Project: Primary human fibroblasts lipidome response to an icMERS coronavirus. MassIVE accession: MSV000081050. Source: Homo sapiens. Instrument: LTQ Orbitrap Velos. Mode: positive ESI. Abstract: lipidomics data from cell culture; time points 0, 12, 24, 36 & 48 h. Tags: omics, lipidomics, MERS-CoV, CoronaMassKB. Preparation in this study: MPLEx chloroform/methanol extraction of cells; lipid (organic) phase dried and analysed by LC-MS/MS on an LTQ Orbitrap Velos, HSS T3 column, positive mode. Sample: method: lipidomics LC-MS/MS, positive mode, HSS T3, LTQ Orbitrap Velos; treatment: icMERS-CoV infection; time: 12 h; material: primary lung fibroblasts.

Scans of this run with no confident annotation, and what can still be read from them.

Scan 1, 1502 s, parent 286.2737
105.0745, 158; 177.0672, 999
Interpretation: Best ion formula, uncertain: C17H36NO2+. A better scan would help confirm this.

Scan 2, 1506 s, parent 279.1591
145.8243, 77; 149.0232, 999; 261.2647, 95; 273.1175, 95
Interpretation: Likely formula C16H22O4 ([M+H]+, ion C16H23O4+). Class: Benzene and substituted derivatives.
Candidates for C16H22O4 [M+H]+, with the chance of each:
  Dibutyl phthalate, CCCCOC(=O)c1ccccc1C(=O)OCCCC (0.27)
  Diisobutyl phthalate, CC(C)COC(=O)c1ccccc1C(=O)OCC(C)C (0.06)
  Octyl hydrogen phthalate, CCCCCCCCOC(=O)c1ccccc1C(=O)O (0.06)
  something else (0.61)
Annotated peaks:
  m/z 149.0232 C8H5O3+ loss of C8H18O

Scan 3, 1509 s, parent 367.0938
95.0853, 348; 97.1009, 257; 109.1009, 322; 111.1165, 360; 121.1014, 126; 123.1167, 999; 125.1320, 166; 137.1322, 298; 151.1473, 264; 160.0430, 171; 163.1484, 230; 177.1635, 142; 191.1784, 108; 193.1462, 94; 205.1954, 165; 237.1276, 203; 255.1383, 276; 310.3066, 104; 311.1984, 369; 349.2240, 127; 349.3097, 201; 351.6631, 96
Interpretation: Fragments with one fitting formula: 163.1484 C12H19+, 151.1473 C11H19+, 137.1322 C10H17+, 125.1320 C9H17+, 123.1167 C9H15+, 121.1014 C9H13+, 111.1165 C8H15+, 109.1009 C8H13+, 97.1009 C7H13+, 95.0853 C7H11+.

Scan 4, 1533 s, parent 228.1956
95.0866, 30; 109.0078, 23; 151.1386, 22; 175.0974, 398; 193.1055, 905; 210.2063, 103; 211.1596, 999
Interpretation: The ion is C13H26NO2+. A better scan would help confirm this. Much of the strong signal is not assigned to this ion.

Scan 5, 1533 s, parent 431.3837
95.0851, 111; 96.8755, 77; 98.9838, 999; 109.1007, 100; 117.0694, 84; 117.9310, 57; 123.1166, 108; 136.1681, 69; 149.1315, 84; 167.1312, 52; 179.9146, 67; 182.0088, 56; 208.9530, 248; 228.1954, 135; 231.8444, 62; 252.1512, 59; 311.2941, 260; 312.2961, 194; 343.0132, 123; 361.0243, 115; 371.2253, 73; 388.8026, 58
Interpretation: Fragments with one fitting formula: 123.1166 C9H15+, 117.0694 C9H9+, 109.1007 C8H13+, 95.0851 C7H11+.

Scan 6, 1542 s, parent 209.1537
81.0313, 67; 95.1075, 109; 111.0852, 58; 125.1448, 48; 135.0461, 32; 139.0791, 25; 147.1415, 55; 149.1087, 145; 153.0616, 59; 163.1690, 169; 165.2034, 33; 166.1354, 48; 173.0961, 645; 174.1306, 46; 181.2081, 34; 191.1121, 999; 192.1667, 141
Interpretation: The ion is C13H21O2+. A better scan would help confirm this. Much of the strong signal is not assigned to this ion.

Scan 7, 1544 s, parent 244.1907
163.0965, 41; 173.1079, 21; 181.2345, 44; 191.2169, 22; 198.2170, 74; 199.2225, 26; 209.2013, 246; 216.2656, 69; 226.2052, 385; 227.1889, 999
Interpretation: The ion is C13H26NO3+. A better scan would help confirm this.

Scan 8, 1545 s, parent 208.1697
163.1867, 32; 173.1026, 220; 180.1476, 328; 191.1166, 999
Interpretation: The ion is C13H22NO+. A better scan would help confirm this. Much of the strong signal is not assigned to this ion.
